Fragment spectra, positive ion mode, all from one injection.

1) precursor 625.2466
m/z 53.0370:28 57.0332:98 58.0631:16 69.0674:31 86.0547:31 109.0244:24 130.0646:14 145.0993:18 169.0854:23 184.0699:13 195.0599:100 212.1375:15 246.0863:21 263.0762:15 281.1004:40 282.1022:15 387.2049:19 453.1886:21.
Small ions: 57.0332 C3H5O+. Elutes at 140 s.

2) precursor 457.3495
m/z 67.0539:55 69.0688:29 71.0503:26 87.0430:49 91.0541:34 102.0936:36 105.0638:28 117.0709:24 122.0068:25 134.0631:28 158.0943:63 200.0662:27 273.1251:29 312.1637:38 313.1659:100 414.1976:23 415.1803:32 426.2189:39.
Small ions: 91.0541 C7H7+, 87.0430 C4H7O2+, 71.0503 C4H7O+, 69.0688 C5H9+. Often a marker: 91.0541 (benzyl or tropylium); isomers are possible. Elutes at 170 s.

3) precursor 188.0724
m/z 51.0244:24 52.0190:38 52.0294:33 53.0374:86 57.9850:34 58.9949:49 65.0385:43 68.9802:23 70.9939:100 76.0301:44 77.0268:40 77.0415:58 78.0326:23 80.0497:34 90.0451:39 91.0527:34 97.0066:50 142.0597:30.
Ion formula probably C8H14NO2S+. Another ion of the same compound would help confirm this. Elutes at 46 s.
Peak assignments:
91.0527: C7H7+
80.0497: C5H6N+
78.0326: C5H4N+
77.0415: C3H9S+
70.9939: C3H3S+
68.9802: C3HS+
65.0385: C5H5+
58.9949: C2H3S+
53.0374: C4H5+
52.0190: C3H2N+
51.0244: C4H3+

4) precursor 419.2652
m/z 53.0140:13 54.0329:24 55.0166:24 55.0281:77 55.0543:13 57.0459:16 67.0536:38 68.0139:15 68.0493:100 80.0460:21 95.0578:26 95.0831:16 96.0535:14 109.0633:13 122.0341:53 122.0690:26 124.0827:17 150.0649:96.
Small ions: 68.0139 C3H2NO+, 57.0459 C2H5N2+, 55.0543 C4H7+, 55.0281 C2H3N2+, 55.0166 C3H3O+, 54.0329 C3H4N+, 53.0140 C2HN2+. Elutes at 108 s.

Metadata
Organism or sample type: Antarctic bacteria
Mass spectrometer: Agilent QTOF
Study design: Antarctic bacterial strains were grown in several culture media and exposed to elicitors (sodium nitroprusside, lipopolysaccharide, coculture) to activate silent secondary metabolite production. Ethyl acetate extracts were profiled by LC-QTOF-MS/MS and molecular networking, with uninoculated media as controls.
Run details: medium: IMA; treatment: lipopolysaccharide (LPS)
Dataset: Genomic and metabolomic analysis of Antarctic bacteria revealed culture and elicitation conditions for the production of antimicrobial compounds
